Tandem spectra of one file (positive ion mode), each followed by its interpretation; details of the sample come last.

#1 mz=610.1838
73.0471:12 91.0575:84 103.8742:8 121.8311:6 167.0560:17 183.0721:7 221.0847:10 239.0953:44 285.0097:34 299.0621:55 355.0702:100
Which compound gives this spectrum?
Reads as siloxane background ion. Retention 1.5 min.

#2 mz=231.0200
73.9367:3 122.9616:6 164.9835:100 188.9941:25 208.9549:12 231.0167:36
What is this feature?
Reads as inorganic or metal-containing ion. Retention 1.6 min.

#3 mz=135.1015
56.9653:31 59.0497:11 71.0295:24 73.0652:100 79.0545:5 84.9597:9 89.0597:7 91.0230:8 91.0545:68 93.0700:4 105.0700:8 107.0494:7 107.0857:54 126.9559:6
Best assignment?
Tentatively 2-(2-Ethoxyethoxy)ethanol, CCOCCOCCO (C6H14O3, [M+H]+). Retention 1.6 min.

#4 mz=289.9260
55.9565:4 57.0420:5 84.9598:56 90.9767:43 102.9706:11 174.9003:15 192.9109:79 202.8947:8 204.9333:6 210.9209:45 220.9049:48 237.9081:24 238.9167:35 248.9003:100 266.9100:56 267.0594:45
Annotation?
Reads as inorganic or metal-containing ion. Retention 1.7 min.

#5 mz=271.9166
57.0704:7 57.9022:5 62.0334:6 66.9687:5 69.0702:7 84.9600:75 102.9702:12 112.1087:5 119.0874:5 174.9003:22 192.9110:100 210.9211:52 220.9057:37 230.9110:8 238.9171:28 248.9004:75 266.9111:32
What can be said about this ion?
Reads as inorganic or metal-containing ion. Retention 1.7 min.

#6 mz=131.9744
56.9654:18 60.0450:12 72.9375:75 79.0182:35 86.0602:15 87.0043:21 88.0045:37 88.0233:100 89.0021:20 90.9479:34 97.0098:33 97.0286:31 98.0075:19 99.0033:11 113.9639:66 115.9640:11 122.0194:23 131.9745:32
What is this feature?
Likely iron adduct ion: FeC2H6NO2+. Retention 1.7 min.

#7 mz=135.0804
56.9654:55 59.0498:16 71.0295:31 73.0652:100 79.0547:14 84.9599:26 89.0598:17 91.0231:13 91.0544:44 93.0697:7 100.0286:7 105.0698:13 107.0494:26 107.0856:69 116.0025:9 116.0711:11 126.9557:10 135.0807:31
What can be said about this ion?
The ion is C9H11O+. Retention 1.9 min.

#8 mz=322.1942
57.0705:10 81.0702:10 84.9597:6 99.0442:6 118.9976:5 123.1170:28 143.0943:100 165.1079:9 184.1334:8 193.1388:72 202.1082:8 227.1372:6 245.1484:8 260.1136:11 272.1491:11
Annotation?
By mass alone: 123.1170 C9H15+, 99.0442 C5H7O2+, 81.0702 C6H9+, 57.0705 C4H9+. Formula: undetermined. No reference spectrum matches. Retention 1.9 min.

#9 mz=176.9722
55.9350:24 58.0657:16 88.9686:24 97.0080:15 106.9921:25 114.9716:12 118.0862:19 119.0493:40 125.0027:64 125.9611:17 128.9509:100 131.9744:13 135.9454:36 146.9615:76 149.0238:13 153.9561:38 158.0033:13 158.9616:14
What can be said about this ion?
Reads as inorganic or metal-containing ion. Retention 2.0 min.

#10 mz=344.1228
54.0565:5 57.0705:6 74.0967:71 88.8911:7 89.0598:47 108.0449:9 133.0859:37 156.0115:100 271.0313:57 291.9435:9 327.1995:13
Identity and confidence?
By mass alone: 108.0449 C6H6NO+, 89.0598 C4H9O2+, 74.0967 C4H12N+, 57.0705 C4H9+. Commonly read as 89.0598 (polyethylene glycol unit), though other structures fit. Formula: undetermined. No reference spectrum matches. Retention 2.2 min.

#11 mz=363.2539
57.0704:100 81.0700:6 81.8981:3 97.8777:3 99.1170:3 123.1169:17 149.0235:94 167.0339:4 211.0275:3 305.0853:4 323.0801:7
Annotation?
Tentatively Diheptyl phthalate, CCCCCCCOC(=O)c1ccccc1C(=O)OCCCCCCC or a related isomer (C22H34O4, [M+H]+). Class: Benzene and substituted derivatives. Retention 2.4 min.
Peaks:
  57.0704 = C4H9+
  81.0700 = C6H9+
  123.1169 = C9H15+
  149.0235 = C8H5O3+
  167.0339 = C8H7O4+
Possible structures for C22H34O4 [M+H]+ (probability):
  Diisoheptyl phthalate, CC(C)CCCCOC(=O)c1ccccc1C(=O)OCCCCC(C)C (30%)
  Diheptyl phthalate, CCCCCCCOC(=O)c1ccccc1C(=O)OCCCCCCC (13%)
  bis(4,4-dimethylpentyl) benzene-1,2-dicarboxylate, CC(C)(C)CCCOC(=O)c1ccccc1C(=O)OCCCC(C)(C)C (8%)
  bis(2-ethylpentyl) benzene-1,2-dicarboxylate, CCCC(CC)COC(=O)c1ccccc1C(=O)OCC(CC)CCC (5%)
  bis(4-methylhexyl) benzene-1,2-dicarboxylate, CCC(C)CCCOC(=O)c1ccccc1C(=O)OCCCC(C)CC (5%)
  not listed (39%)

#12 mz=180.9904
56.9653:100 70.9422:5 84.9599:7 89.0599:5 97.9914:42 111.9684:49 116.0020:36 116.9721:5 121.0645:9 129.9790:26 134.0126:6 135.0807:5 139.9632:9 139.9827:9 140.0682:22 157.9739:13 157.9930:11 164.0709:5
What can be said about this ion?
Reads as inorganic or metal-containing ion. Retention 2.5 min.

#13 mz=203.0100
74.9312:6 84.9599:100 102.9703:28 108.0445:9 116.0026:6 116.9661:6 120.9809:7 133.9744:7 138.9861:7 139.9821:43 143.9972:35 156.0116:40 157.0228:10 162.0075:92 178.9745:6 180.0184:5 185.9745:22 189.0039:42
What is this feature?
Formula: undetermined. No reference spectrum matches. Retention 2.6 min.

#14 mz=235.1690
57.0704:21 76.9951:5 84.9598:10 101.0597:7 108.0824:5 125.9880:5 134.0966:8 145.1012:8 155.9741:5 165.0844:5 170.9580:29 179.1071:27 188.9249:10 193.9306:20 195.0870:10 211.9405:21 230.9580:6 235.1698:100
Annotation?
Tentative composition C15H23O2+. Retention 2.7 min.

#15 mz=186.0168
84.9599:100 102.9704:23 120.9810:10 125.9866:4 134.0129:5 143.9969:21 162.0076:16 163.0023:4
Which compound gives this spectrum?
Likely calcium adduct ion: CaC4H8N3O3+. Retention 2.8 min.

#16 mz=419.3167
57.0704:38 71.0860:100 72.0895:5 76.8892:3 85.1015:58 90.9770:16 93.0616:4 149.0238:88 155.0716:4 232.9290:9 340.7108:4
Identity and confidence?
Ion C26H43O4+, likely [M+H]+ of C26H42O4; structure open. Class: Benzene and substituted derivatives. Retention 3.1 min.
Peaks:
  57.0704 = C4H9+
  71.0860 = C5H11+
  85.1015 = C6H13+
  149.0238 = C8H5O3+
Possible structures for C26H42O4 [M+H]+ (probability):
  Diisononyl phthalate, CC(C)CCCCCCOC(=O)c1ccccc1C(=O)OCCCCCCC(C)C (30%)
  Bis(3,5,5-trimethylhexyl) phthalate, CC(CCOC(=O)c1ccccc1C(=O)OCCC(C)CC(C)(C)C)CC(C)(C)C (5%)
  bis(2,4-dimethylheptyl) benzene-1,2-dicarboxylate, CCCC(C)CC(C)COC(=O)c1ccccc1C(=O)OCC(C)CC(C)CCC (3%)
  not listed (62%)

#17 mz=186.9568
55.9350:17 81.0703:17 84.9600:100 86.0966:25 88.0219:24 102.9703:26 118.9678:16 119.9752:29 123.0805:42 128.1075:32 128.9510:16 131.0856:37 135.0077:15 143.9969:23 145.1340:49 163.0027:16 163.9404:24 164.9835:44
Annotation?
Formula: undetermined. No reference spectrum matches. Retention 3.1 min.

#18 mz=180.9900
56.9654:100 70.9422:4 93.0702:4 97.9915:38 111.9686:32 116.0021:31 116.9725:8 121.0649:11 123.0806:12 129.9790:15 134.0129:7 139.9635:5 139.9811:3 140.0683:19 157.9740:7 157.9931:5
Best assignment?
Likely calcium adduct ion: CaC3H6N2O3Na+. Retention 3.1 min.

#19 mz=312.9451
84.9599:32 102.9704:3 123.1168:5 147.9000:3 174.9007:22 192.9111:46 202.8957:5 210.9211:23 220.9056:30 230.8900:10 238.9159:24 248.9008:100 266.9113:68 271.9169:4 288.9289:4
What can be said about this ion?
Reads as inorganic or metal-containing ion. Retention 3.2 min.

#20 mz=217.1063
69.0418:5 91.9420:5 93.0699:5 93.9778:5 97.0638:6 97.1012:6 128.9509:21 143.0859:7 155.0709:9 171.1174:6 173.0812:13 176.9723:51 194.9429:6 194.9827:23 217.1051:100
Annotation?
By mass alone: 171.1174 C13H15+, 155.0709 C8H11O3+, 143.0859 C11H11+, 97.1012 C7H13+, 93.0699 C7H9+. Formula: undetermined. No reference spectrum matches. Retention 3.3 min.

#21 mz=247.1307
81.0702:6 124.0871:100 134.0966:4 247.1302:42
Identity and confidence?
The ion is C13H20NaO3+. Another ion of the same compound would help confirm this. Retention 3.3 min.

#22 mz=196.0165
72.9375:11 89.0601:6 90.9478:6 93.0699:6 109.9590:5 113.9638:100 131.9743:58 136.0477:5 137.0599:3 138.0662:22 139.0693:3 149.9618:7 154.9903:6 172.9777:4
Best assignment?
Reads as inorganic or metal-containing ion. Retention 3.5 min.

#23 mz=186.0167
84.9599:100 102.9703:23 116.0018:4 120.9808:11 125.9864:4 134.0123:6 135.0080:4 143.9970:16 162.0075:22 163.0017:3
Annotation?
Likely calcium adduct ion: CaC4H8N3O3+. Retention 3.5 min.

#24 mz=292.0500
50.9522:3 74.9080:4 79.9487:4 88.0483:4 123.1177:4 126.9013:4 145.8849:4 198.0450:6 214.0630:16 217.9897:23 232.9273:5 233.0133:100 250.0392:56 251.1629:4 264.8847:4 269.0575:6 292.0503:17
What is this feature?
Ion C12H16Cl2NO3+, likely [M+H]+ of C12H15Cl2NO3; structure open. Retention 3.6 min.
Peaks:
  214.0630 = C10H13ClNO2+
  217.9897 = C9H8Cl2O2+•
  233.0133 = C10H11Cl2O2+
  250.0392 = C10H14Cl2NO2+
  292.0503 = C12H16Cl2NO3+ precursor

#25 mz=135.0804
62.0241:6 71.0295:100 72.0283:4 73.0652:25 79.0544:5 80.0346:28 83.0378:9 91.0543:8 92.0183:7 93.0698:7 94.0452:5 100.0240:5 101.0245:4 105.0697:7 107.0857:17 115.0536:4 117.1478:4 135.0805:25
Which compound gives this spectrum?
The ion is C9H11O+. Some main peaks are unassigned, so the spectrum may be mixed. Retention 3.7 min.

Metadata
MS platform: Q Exactive
Method: C18 positive ESI, Q Exactive
Run type: blank
Project: Amerindians UrbanizationGradient
Tags: feces, urine, skin, urban
